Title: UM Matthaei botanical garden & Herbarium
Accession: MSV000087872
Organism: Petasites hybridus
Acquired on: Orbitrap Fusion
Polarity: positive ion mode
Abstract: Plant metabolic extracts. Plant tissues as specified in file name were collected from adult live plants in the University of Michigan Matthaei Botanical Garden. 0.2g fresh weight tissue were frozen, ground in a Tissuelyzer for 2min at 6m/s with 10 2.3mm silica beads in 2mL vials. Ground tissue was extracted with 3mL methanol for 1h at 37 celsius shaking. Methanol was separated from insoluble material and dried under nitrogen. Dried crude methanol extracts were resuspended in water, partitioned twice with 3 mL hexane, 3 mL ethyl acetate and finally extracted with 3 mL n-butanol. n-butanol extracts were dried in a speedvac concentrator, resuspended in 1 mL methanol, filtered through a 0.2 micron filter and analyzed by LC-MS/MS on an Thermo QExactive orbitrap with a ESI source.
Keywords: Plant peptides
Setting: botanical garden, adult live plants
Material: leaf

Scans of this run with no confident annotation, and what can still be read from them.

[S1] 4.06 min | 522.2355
VS [over 50%] at m/z 177.055 [C10H9O3+]	522.234 [precursor].
S [20 to 50%] at m/z 376.176 [C20H26NO6+ loss of C6H10O4].
M [5 to 20%] at m/z 122.097	131.049 [C9H7O+]	200.128 [C10H18NO3+]	305.101.
W [up to 5%] at m/z 137.060	145.029	163.075.
-> Best ion formula, uncertain: C26H36NO10+. This scan alone may not settle the call.

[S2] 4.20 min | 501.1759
VS [over 50%] at m/z 277.086 [C18H13O3+]	309.112 [C19H17O4+ loss of C7H12O6].
S [20 to 50%] at m/z 271.097 [C16H15O4+].
M [5 to 20%] at m/z 175.075 [C11H11O2+]	249.091 [C17H13O2+]	291.102 [C19H15O3+].
W [up to 5%] at m/z 137.060	165.055 [C9H9O3+].
-> Best ion formula, uncertain: C26H29O10+.

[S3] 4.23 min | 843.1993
VS [over 50%] at m/z 405.061 [C22H13O8+]	447.072 [C24H15O9+].
M [5 to 20%] at m/z 377.064	403.084	429.061 [C24H13O8+].
W [up to 5%] at m/z 109.028	127.039	187.061	465.081.
-> Best ion formula, uncertain: C39H39O21+.

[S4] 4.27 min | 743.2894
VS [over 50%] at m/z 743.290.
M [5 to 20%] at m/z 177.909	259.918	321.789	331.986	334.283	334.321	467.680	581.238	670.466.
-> Best ion formula, uncertain: C36H48NaO15+.

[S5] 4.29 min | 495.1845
VS [over 50%] at m/z 495.186 [precursor].
M [5 to 20%] at m/z 215.143 [C15H19O+]	285.095 [C11H18NaO7+].
W [up to 5%] at m/z 145.050 [C6H9O4+]	216.147	217.149	232.071 [C11H13NaO4+•]	235.172	276.993	432.309.
-> Best ion formula, uncertain: C22H32NaO11+.

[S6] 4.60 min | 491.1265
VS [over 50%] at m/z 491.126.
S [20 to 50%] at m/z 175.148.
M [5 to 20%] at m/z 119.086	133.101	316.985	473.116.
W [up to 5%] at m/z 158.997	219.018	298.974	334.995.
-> Mass differences fit H2O to 473.116. Low-mass fragments fit 133.101 C10H13+, 119.086 C9H11+.

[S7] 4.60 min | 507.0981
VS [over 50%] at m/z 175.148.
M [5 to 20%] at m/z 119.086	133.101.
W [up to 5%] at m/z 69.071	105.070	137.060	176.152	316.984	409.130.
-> Low-mass fragments fit 133.101 C10H13+, 119.086 C9H11+.

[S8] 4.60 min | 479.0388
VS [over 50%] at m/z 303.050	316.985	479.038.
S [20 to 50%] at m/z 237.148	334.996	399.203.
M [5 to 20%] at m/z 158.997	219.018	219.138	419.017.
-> Mass differences fit C2H4O2 to 419.017, C6H10O5 to 316.985.

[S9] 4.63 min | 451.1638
VS [over 50%] at m/z 133.101 [C10H13+]	191.143 [C13H19O+].
S [20 to 50%] at m/z 137.096 [C9H13O+].
M [5 to 20%] at m/z 149.133 [C11H17+]	173.133 [C13H17+]	209.154 [C13H21O2+].
W [up to 5%] at m/z 107.086 [C8H11+]	121.102	135.081 [C9H11O+]	289.105.
-> Best ion formula, uncertain: C19H31O10S+.

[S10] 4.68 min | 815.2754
VS [over 50%] at m/z 815.275 [precursor].
S [20 to 50%] at m/z 653.222 [C32H38NaO13+ loss of C6H10O5].
M [5 to 20%] at m/z 205.048 [C9H10NaO4+]	287.055 [C15H11O6+]	381.114 [C25H17O4+]	395.129 [C26H19O4+]	426.129 [C21H23NaO8+•].
W [up to 5%] at m/z 209.094 [C13H14NaO+]	516.512	518.632.
-> Best ion formula, uncertain: C38H48NaO18+.

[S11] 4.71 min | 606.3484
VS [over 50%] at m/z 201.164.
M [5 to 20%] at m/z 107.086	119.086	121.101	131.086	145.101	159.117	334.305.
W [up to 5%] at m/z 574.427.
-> Tentative formulas, best first: C29H52NO12+, score 0.71. Under C29H52NO12+: main product ions: 201.164 C15H21+, 159.117 C12H15+, 145.101 C11H13+, 131.086 C10H11+, 121.101 C9H13+, 119.086 C9H11+, 107.086 C8H11+.

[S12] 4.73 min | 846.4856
VS [over 50%] at m/z 235.169 [C15H23O2+]	253.180 [C15H25O3+].
S [20 to 50%] at m/z 165.128 [C11H17O+].
M [5 to 20%] at m/z 147.117 [C11H15+]	217.159 [C15H21O+].
W [up to 5%] at m/z 189.164	207.175 [C14H23O+].
-> Best ion formula, uncertain: C42H72NO16+. This scan alone may not settle the call.

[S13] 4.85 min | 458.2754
VS [over 50%] at m/z 251.164 [C15H23O3+]	458.277 [precursor].
S [20 to 50%] at m/z 215.143 [C15H19O+]	233.154 [C15H21O2+].
W [up to 5%] at m/z 71.050	109.065 [C7H9O+]	123.081	145.101 [C11H13+]	175.112	205.159 [C14H21O+].
-> Best ion formula, uncertain: C23H40NO8+.

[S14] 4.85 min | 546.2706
VS [over 50%] at m/z 546.270 [precursor].
M [5 to 20%] at m/z 84.081 [C5H10N+]	236.165 [C14H22NO2+]	400.212 [C23H30NO5+ loss of C6H10O4].
W [up to 5%] at m/z 136.112 [C9H14N+]	147.044 [C9H7O2+]	161.060 [C10H9O2+]	193.086 [C11H13O3+]	300.159 [C18H22NO3+]	446.217 [C24H32NO7+ loss of C5H8O2].
-> Best ion formula, uncertain: C29H40NO9+.

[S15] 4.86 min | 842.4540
VS [over 50%] at m/z 251.164 [C15H23O3+].
M [5 to 20%] at m/z 215.143 [C15H19O+]	233.154 [C15H21O2+]	430.244 [C21H36NO8+].
W [up to 5%] at m/z 109.065.
-> Best ion formula, uncertain: C42H68NO16+.
Possible structures for C42H67NO16 [M+H]+ (probability): Carbomycin, COC1C(OC(C)=O)CC(=O)OC(C)CC2OC2C=CC(=O)C(C)CC(CC=O)C1OC1OC(C)C(OC2CC(C)(O)C(OC(=O)CC(C)C)C(C)O2)C(N(C)C)C1O (0.20) | something else (0.80)

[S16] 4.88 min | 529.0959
VS [over 50%] at m/z 529.096 [precursor].
S [20 to 50%] at m/z 325.031 [C15H10NaO7+].
M [5 to 20%] at m/z 163.039 [C9H7O3+]	227.052 [C8H12NaO6+]	235.170	324.024 [C15H9NaO7+•].
W [up to 5%] at m/z 111.081 [C7H11O+]	161.060 [C10H9O2+]	295.837	471.319.
-> [M+Na]+ of C23H22O13; a weak lead is Quercetin-3-O-glucosyl-6''-acetate, CC(=O)OCC1OC(Oc2c(-c3ccc(O)c(O)c3)oc3cc(O)cc(O)c3c2=O)C(O)C(O)C1O or something close to it.
Possible structures for C23H22O13 [M+Na]+ (probability): Quercetin-3-O-glucosyl-6''-acetate, CC(=O)OCC1OC(Oc2c(-c3ccc(O)c(O)c3)oc3cc(O)cc(O)c3c2=O)C(O)C(O)C1O (0.53) | something else (0.47)

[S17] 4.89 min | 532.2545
VS [over 50%] at m/z 532.255 [precursor].
S [20 to 50%] at m/z 147.044 [C9H7O2+].
M [5 to 20%] at m/z 70.066 [C4H8N+]	122.097 [C8H12N+]	386.197 [C22H28NO5+ loss of C6H10O4].
W [up to 5%] at m/z 83.050 [C5H7O+]	222.149 [C13H20NO2+]	240.160 [C13H22NO3+]	432.201	491.128.
-> [M+H]+ of C28H37NO9; a weak lead is CC=C(C)C(=O)OC1CN2CCCC2C1COC(=O)C=Cc1ccc(OC2OC(C)C(O)C(O)C2O)cc1 or something close to it.
Possible structures for C28H37NO9 [M+H]+ (probability): CC=C(C)C(=O)OC1CN2CCCC2C1COC(=O)C=Cc1ccc(OC2OC(C)C(O)C(O)C2O)cc1 (0.55) | something else (0.45)

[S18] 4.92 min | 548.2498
VS [over 50%] at m/z 548.250 [precursor].
M [5 to 20%] at m/z 120.081 [C8H10N+]	121.089 [C8H11N+•]	138.091 [C8H12NO+]	147.044 [C9H7O2+]	201.164 [C15H21+]	238.145 [C13H20NO3+]	402.191 [C22H28NO6+ loss of C6H10O4].
W [up to 5%] at m/z 83.050 [C5H7O+]	86.061 [C4H8NO+].
-> Likely formula C28H37NO10 ([M+H]+, ion C28H38NO10+).

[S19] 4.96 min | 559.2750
VS [over 50%] at m/z 235.169 [C15H23O2+].
M [5 to 20%] at m/z 85.029 [C4H5O2+]	217.159 [C15H21O+].
W [up to 5%] at m/z 145.050 [C6H9O4+]	147.081	161.096	189.164 [C14H21+]	397.259 [C22H37O6+ loss of C5H6O6]	497.308.
-> Likely formula C27H42O12 ([M+H]+, ion C27H43O12+).

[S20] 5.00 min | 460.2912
VS [over 50%] at m/z 165.128 [C11H17O+]	235.170 [C15H23O2+]	253.180 [C15H25O3+]	442.318.
S [20 to 50%] at m/z 147.117 [C11H15+]	167.106 [C10H15O2+]	217.159 [C15H21O+]	406.295	424.307.
M [5 to 20%] at m/z 419.203.
-> Likely formula C23H38O8 ([M+NH4]+, ion C23H42NO8+). This scan alone may not settle the call.

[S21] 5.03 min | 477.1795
VS [over 50%] at m/z 235.169 [C15H23O2+].
S [20 to 50%] at m/z 217.159 [C15H21O+].
M [5 to 20%] at m/z 147.080 [C10H11O+]	175.112 [C12H15O+]	189.164 [C14H21+].
W [up to 5%] at m/z 85.029 [C4H5O2+]	95.086	133.101	147.117	161.096 [C11H13O+].
-> Likely formula C21H32O10S ([M+H]+, ion C21H33O10S+).

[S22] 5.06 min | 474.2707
VS [over 50%] at m/z 474.270 [precursor].
S [20 to 50%] at m/z 187.149 [C14H19+]	231.139 [C15H19O2+]	249.149 [C15H21O3+].
M [5 to 20%] at m/z 95.086 [C7H11+]	96.016	131.086 [C10H11+]	135.130	165.092 [C10H13O2+]	178.934.
-> Best ion formula, uncertain: C23H40NO9+. This scan alone may not settle the call.

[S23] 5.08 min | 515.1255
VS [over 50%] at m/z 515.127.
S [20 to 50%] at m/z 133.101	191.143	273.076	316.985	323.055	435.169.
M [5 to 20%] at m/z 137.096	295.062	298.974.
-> Mass differences fit SO3 to 435.169. Low-mass fragments fit 137.096 C9H13O+, 133.101 C10H13+.

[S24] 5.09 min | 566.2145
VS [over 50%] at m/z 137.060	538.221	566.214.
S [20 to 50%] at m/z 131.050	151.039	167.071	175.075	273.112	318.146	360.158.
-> Mass differences fit CO to 538.221. Tentative formulas, best first: C29H32N3O9+, score 0.09.

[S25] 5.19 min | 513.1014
VS [over 50%] at m/z 513.101 [precursor].
M [5 to 20%] at m/z 227.053 [C8H12NaO6+]	308.029 [C15H9NaO6+•]	309.037 [C15H10NaO6+].
W [up to 5%] at m/z 130.856	163.039 [C9H7O3+]	235.170	254.183	321.040	351.216.
-> [M+Na]+ of C23H22O12; probably kaempferol-O-acetylhexoside, CC(=O)OCC1OC(Oc2c(-c3ccc(O)cc3)oc3cc(O)cc(O)c3c2=O)C(O)C(O)C1O or a near isomer.
Possible structures for C23H22O12 [M+Na]+ (probability): kaempferol-O-acetylhexoside, CC(=O)OCC1OC(Oc2c(-c3ccc(O)cc3)oc3cc(O)cc(O)c3c2=O)C(O)C(O)C1O (0.40) | CC(=O)C(O)C1OC(Oc2c(-c3ccc(O)cc3)oc3cc(O)cc(O)c3c2=O)C(O)C(O)C1O (0.03) | something else (0.57)

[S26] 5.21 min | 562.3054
VS [over 50%] at m/z 201.164 [C15H21+].
M [5 to 20%] at m/z 95.086 [C7H11+]	137.027 [C4H9O3S+]	145.101 [C11H13+]	159.117 [C12H15+].
W [up to 5%] at m/z 119.016	131.086.
-> Best ion formula, uncertain: C27H48NO9S+.

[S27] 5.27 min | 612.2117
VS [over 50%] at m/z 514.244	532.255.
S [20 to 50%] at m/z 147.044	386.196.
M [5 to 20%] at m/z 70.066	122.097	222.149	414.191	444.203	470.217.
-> Best ion formula, uncertain: C32H35KN3O7+. Another ion of the same compound would help confirm this.

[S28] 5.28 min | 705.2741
VS [over 50%] at m/z 705.273 [precursor].
S [20 to 50%] at m/z 603.206.
M [5 to 20%] at m/z 205.048 [C9H10NaO4+]	266.752	321.861	333.980	482.149	543.221 [C27H36NaO10+ loss of C6H10O5]	626.865	670.414.
-> Best ion formula, uncertain: C33H46NaO15+.

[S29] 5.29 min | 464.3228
VS [over 50%] at m/z 85.065 [C5H9O+]	203.180 [C15H23+]	221.190 [C15H25O+]	239.201 [C15H27O2+].
S [20 to 50%] at m/z 95.086 [C7H11+]	121.101 [C9H13+]	127.112 [C8H15O+]	288.059.
M [5 to 20%] at m/z 119.086 [C9H11+]	163.148 [C12H19+].
-> Likely formula C23H42O8 ([M+NH4]+, ion C23H46NO8+). This scan alone may not settle the call.

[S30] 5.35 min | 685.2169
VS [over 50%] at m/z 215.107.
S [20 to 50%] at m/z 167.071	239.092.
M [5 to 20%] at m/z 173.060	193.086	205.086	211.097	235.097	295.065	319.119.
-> Tentative formulas, best first: C25H42NaO20+, score 0.28; C31H41O15S+, score 0.08.

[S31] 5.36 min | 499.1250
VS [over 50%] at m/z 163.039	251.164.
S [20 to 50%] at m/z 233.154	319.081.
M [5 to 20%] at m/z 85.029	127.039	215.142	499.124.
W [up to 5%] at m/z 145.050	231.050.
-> Tentative formulas, best first: C25H23O11+, score 0.69. Under C25H23O11+: peaks explained: 319.081 C16H15O7+, 163.039 C9H7O3+, 127.039 C6H7O3+, 85.029 C4H5O2+.

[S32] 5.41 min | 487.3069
VS [over 50%] at m/z 409.274 [C27H37O3+ loss of C2H6O3].
S [20 to 50%] at m/z 405.278	413.306 [C27H41O3+ loss of C2H2O3]	423.289 [C28H39O3+ loss of CH2O2 + H2O]	441.298	451.284 [C29H39O4+ loss of 2 H2O]	469.293.
M [5 to 20%] at m/z 333.221	395.295 [C27H39O2+ loss of C2H4O4]	427.287 [C27H39O4+ loss of C2H4O2].
-> Best ion formula, uncertain: C29H43O6+.

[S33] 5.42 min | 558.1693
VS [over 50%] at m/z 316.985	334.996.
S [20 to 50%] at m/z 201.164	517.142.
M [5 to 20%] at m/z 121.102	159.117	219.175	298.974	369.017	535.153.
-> Low-mass fragments fit 159.117 C12H15+, 121.102 C9H13+.

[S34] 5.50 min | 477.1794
VS [over 50%] at m/z 217.159 [C15H21O+].
S [20 to 50%] at m/z 189.164 [C14H21+]	235.169 [C15H23O2+].
W [up to 5%] at m/z 85.029	95.086	133.101.
-> Best ion formula, uncertain: C21H33O10S+.
